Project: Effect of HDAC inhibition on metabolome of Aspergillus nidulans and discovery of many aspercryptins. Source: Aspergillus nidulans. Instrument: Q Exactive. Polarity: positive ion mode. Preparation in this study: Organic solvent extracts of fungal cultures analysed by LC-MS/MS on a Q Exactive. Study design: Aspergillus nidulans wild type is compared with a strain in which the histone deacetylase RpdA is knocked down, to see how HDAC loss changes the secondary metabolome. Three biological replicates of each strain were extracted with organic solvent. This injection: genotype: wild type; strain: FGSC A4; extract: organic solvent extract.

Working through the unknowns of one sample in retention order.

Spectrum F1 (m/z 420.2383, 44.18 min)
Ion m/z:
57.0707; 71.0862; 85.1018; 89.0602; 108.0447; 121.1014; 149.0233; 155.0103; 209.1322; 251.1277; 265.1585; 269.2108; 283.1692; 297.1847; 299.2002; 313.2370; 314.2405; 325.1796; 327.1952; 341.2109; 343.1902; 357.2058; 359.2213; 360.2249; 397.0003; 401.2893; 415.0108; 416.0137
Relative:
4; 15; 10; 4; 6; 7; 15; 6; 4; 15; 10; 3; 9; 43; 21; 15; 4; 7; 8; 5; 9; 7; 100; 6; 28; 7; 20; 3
Ion C23H34NO6+, likely [M+NH4]+ of C23H30O6; structure open.

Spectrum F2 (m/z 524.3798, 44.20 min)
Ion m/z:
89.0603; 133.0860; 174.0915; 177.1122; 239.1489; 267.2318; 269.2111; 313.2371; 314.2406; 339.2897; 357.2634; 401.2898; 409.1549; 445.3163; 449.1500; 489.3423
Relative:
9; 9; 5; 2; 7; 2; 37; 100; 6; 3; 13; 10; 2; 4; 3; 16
Ion C26H54NO9+, likely [M+NH4]+ of C26H50O9; structure open. Some main peaks are unassigned, so the spectrum may be mixed.

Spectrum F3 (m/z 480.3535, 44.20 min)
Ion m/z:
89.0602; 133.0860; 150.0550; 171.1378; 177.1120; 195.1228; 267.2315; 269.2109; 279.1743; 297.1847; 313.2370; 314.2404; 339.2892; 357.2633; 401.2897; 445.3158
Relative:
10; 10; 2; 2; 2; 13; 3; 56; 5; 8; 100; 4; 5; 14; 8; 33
By mass alone: 133.0860 C6H13O3+, 89.0602 C4H9O2+. Candidate ion formulas, none certain: C24H50NO8+ (score 0.29, explains 44%).

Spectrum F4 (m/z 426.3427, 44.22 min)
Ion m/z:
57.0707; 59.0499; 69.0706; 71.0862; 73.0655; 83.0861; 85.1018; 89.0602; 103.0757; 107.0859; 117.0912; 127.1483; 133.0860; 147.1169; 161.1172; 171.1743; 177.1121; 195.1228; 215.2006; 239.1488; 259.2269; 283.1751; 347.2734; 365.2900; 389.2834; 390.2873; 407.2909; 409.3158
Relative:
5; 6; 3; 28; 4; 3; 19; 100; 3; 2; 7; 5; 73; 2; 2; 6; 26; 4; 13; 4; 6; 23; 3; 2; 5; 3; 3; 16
[M+NH4]+ of C21H44O7; best candidate, uncertain: CCCCCCCCCOCCOCCOCCOCCOCCOCCO. Class: Organooxygen compounds. Estimated probability 0.64.
Possible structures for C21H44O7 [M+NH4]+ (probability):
  CCCCCCCCCOCCOCCOCCOCCOCCOCCO (64%)
  something else (36%)
Peaks:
  m/z 57.0707 C4H9+
  m/z 59.0499 C3H7O+
  m/z 71.0862 C5H11+
  m/z 73.0655 C4H9O+
  m/z 85.1018 C6H13+
  m/z 89.0602 C4H9O2+
  m/z 117.0912 C6H13O2+
  m/z 127.1483 C9H19+
  m/z 133.0860 C6H13O3+
  m/z 171.1743 C11H23O+
  m/z 177.1121 C8H17O4+
  m/z 195.1228 C8H19O5+
  m/z 215.2006 C13H27O2+
  m/z 283.1751 C12H27O7+
  m/z 409.3158 C21H45O7+

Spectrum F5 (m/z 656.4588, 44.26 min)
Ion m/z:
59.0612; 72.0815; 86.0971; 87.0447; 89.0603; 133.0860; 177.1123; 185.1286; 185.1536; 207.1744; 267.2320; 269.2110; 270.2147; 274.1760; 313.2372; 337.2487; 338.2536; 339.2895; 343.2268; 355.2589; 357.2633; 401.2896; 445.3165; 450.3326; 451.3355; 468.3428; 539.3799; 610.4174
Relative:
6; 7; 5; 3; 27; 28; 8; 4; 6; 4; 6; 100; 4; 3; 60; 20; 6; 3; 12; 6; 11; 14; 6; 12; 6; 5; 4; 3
Ion C32H66NO12+, likely [M+NH4]+ of C32H62O12; structure open. Estimated probability 0.87.
Possible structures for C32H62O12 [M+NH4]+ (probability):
  O=C(O)CCCCCCCCCCCCCCC(=O)OCCOCCOCCOCCOCCOCCOCCOCCO (in silico) (16%)
  something else (84%)
Peaks:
  m/z 89.0603 C4H9O2+
  m/z 133.0860 C6H13O3+
  m/z 177.1123 C8H17O4+
  m/z 185.1536 C11H21O2+
  m/z 207.1744 C14H23O+
  m/z 267.2320 C17H31O2+
  m/z 269.2110 C16H29O3+
  m/z 313.2372 C18H33O4+
  m/z 343.2268 C22H31O3+
  m/z 357.2633 C20H37O5+
  m/z 539.3799 C27H55O10+

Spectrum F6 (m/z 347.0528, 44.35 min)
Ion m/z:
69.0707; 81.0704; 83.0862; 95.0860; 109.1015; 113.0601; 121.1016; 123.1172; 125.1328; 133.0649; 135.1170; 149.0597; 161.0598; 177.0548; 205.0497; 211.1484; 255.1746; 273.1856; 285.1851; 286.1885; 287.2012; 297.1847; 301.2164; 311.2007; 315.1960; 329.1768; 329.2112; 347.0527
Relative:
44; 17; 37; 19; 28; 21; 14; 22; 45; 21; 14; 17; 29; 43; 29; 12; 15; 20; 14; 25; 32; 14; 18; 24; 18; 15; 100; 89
By mass alone: 135.1170 C10H15+, 125.1328 C9H17+, 123.1172 C9H15+, 121.1016 C9H13+, 113.0601 C6H9O2+, 109.1015 C8H13+, 95.0860 C7H11+, 83.0862 C6H11+, 81.0704 C6H9+, 69.0707 C5H9+.

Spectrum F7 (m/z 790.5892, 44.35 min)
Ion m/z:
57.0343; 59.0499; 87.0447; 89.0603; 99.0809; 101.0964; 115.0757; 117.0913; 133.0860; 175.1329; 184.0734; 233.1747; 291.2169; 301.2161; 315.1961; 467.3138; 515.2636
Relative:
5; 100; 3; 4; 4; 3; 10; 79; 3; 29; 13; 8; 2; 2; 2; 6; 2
Likely CC(O)COC(C)COC(C)COC(C)COC(C)COC(C)COC(C)COC(C)COC(C)COC(C)COC(C)COC(C)COC(C)CO (C39H80O14, [M+NH4]+). Class: Organooxygen compounds. Estimated probability 0.76.
Possible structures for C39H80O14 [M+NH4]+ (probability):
  CC(O)COC(C)COC(C)COC(C)COC(C)COC(C)COC(C)COC(C)COC(C)COC(C)COC(C)COC(C)COC(C)CO (76%)
  something else (24%)
Peaks:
  m/z 57.0343 C3H5O+
  m/z 59.0499 C3H7O+
  m/z 115.0757 C6H11O2+
  m/z 117.0913 C6H13O2+
  m/z 175.1329 C9H19O3+
  m/z 184.0734 C9H12O4+•
  m/z 233.1747 C12H25O4+

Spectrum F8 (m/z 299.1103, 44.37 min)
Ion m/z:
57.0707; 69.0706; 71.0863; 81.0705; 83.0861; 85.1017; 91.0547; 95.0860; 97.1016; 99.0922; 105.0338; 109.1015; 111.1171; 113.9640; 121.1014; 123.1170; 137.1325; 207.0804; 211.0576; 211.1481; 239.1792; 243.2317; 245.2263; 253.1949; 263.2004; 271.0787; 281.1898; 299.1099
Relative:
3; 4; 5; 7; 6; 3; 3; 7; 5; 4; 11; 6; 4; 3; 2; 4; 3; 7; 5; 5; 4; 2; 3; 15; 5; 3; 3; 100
Best ion formula, uncertain: C12H20NaO7+. The call may need more than this one scan. Estimated probability 0.74.
Possible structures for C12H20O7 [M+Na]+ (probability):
  Triethyl citrate, CCOC(=O)CC(O)(CC(=O)OCC)C(=O)OCC (23%)
  something else (77%)
Peaks:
  m/z 57.0707 C4H9+
  m/z 69.0706 C5H9+
  m/z 71.0863 C5H11+
  m/z 81.0705 C6H9+
  m/z 83.0861 C6H11+
  m/z 85.1017 C6H13+
  m/z 91.0547 C7H7+
  m/z 95.0860 C7H11+
  m/z 97.1016 C7H13+
  m/z 105.0338 C7H5O+
  m/z 109.1015 C8H13+
  m/z 111.1171 C8H15+
  m/z 121.1014 C9H13+
  m/z 123.1170 C9H15+
  m/z 137.1325 C10H17+
  m/z 211.0576 C8H12NaO5+
  m/z 271.0787 C10H16NaO7+
  m/z 299.1099 precursor

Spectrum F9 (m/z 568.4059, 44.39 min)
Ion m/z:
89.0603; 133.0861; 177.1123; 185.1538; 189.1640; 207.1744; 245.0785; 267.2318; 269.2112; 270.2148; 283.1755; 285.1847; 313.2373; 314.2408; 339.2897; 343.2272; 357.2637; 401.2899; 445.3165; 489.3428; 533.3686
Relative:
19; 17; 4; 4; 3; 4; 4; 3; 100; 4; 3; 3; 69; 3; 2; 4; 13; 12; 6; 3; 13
Best ion formula, uncertain: C28H58NO10+. Estimated probability 0.69.
Peaks:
  m/z 89.0603 C4H9O2+
  m/z 133.0861 C6H13O3+
  m/z 177.1123 C8H17O4+
  m/z 185.1538 C11H21O2+
  m/z 207.1744 C14H23O+
  m/z 269.2112 C16H29O3+
  m/z 533.3686 C28H53O9+

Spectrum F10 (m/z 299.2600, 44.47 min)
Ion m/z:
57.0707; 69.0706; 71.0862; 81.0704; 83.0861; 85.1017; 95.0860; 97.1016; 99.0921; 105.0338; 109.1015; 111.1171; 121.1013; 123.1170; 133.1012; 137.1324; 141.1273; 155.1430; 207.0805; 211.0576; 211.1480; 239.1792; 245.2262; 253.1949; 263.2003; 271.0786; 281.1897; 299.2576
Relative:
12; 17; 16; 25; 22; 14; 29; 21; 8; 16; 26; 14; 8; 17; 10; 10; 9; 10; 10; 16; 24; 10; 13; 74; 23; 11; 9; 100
By mass alone: 137.1324 C10H17+, 123.1170 C9H15+, 111.1171 C8H15+, 109.1015 C8H13+, 99.0921 C5H11N2+, 97.1016 C7H13+, 95.0860 C7H11+, 85.1017 C6H13+, 83.0861 C6H11+, 81.0704 C6H9+, 71.0862 C5H11+, 69.0706 C5H9+.

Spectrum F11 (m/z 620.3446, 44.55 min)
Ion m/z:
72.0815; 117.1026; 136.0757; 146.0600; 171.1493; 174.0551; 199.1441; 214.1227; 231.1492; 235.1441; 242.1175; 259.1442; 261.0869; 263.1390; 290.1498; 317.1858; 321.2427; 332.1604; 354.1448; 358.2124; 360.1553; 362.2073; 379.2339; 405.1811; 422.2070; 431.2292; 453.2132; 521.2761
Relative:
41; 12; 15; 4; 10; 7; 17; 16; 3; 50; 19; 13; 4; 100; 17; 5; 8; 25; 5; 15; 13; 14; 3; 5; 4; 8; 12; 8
Ion C34H46N5O6+, likely [M+H]+ of C34H45N5O6; structure open. Class: Carboxylic acids and derivatives. Estimated probability 0.82.
Possible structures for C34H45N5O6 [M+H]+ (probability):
  C=CC(C)(C)Nc1ccccc1C(=O)CC1NC(=O)C(C(C)C)NC(=O)C(C(C)C)NC(=O)C(Cc2ccc(O)cc2)NC1=O (in silico) (12%)
  something else (88%)
Peaks:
  m/z 72.0815 C4H10N+
  m/z 117.1026 C5H13N2O+
  m/z 136.0757 C8H10NO+
  m/z 146.0600 C9H8NO+
  m/z 171.1493 C9H19N2O+
  m/z 174.0551 C10H8NO2+
  m/z 199.1441 C10H19N2O2+
  m/z 214.1227 C14H16NO+
  m/z 235.1441 C13H19N2O2+
  m/z 242.1175 C15H16NO2+
  m/z 259.1442 C15H19N2O2+
  m/z 263.1390 C14H19N2O3+
  m/z 290.1498 C15H20N3O3+
  m/z 321.2427 C20H33O3+
  m/z 332.1604 C17H22N3O4+
  m/z 354.1448 C19H20N3O4+
  m/z 358.2124 C20H28N3O3+
  m/z 360.1553 C18H22N3O5+
  m/z 362.2073 C19H28N3O4+
  m/z 405.1811 C24H25N2O4+
  m/z 431.2292 C22H31N4O5+
  m/z 453.2132 C24H29N4O5+
  m/z 521.2761 C29H37N4O5+

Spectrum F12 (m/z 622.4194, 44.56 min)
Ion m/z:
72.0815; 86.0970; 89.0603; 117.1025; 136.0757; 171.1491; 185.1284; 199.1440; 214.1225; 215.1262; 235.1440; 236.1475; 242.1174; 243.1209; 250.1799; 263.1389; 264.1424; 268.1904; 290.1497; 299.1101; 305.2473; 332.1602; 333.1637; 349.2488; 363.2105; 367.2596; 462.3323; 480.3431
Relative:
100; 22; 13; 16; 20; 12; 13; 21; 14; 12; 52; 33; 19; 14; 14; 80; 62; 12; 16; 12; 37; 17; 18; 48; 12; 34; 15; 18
Best ion formula, uncertain: C32H56N5O7+. This scan alone may not settle the call. Estimated probability 0.50.
Peaks:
  m/z 72.0815 C4H10N+
  m/z 86.0970 C5H12N+
  m/z 117.1025 C5H13N2O+
  m/z 136.0757 C8H10NO+
  m/z 171.1491 C9H19N2O+
  m/z 185.1284 C9H17N2O2+
  m/z 199.1440 C10H19N2O2+
  m/z 214.1225 C14H16NO+
  m/z 235.1440 C13H19N2O2+
  m/z 242.1174 C15H16NO2+
  m/z 263.1389 C14H19N2O3+
  m/z 268.1904 C13H24N4O2+•
  m/z 290.1497 C15H20N3O3+
  m/z 332.1602 C17H22N3O4+
  m/z 333.1637 C26H21+
  m/z 349.2488 C20H33N2O3+
  m/z 367.2596 C20H35N2O4+
  m/z 462.3323 C26H44N3O4+
  m/z 480.3431 C26H46N3O5+

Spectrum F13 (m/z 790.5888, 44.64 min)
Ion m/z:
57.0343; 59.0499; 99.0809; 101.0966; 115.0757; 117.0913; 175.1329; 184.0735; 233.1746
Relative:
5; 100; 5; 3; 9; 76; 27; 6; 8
Likely CC(O)COC(C)COC(C)COC(C)COC(C)COC(C)COC(C)COC(C)COC(C)COC(C)COC(C)COC(C)COC(C)CO (C39H80O14, [M+NH4]+). Class: Organooxygen compounds. Estimated probability 0.77.
Possible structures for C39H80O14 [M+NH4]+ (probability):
  CC(O)COC(C)COC(C)COC(C)COC(C)COC(C)COC(C)COC(C)COC(C)COC(C)COC(C)COC(C)COC(C)CO (77%)
  something else (23%)
Peaks:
  m/z 57.0343 C3H5O+
  m/z 59.0499 C3H7O+
  m/z 99.0809 C6H11O+
  m/z 115.0757 C6H11O2+
  m/z 117.0913 C6H13O2+
  m/z 175.1329 C9H19O3+
  m/z 233.1746 C12H25O4+

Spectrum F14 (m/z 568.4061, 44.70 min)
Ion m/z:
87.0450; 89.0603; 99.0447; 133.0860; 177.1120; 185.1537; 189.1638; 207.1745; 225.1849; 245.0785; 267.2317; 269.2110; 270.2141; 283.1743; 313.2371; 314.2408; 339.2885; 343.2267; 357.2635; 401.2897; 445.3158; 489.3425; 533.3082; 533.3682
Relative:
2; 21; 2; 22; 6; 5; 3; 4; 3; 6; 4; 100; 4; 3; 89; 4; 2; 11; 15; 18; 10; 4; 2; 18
Best ion formula, uncertain: C28H58NO10+. Estimated probability 0.69.
Peaks:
  m/z 89.0603 C4H9O2+
  m/z 133.0860 C6H13O3+
  m/z 177.1120 C8H17O4+
  m/z 185.1537 C11H21O2+
  m/z 267.2317 C17H31O2+
  m/z 269.2110 C16H29O3+
  m/z 533.3682 C28H53O9+

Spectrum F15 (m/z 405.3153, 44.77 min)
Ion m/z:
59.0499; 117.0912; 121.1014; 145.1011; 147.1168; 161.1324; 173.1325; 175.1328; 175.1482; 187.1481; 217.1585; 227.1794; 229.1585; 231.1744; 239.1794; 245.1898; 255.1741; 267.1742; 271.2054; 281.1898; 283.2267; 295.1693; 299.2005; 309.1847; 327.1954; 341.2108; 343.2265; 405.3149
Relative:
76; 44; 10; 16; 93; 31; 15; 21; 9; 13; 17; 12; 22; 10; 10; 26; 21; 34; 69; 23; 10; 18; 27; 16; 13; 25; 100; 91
Best ion formula, uncertain: C29H41O+. Estimated probability 0.65.
Peaks:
  m/z 59.0499 C3H7O+
  m/z 121.1014 C9H13+
  m/z 145.1011 C11H13+
  m/z 147.1168 C11H15+
  m/z 161.1324 C12H17+
  m/z 173.1325 C13H17+
  m/z 175.1482 C13H19+
  m/z 187.1481 C14H19+
  m/z 217.1585 C15H21O+
  m/z 227.1794 C17H23+
  m/z 229.1585 C16H21O+
  m/z 231.1744 C16H23O+
  m/z 239.1794 C18H23+
  m/z 245.1898 C17H25O+
  m/z 255.1741 C18H23O+
  m/z 267.1742 C19H23O+
  m/z 271.2054 C19H27O+
  m/z 281.1898 C20H25O+
  m/z 405.3149 precursor
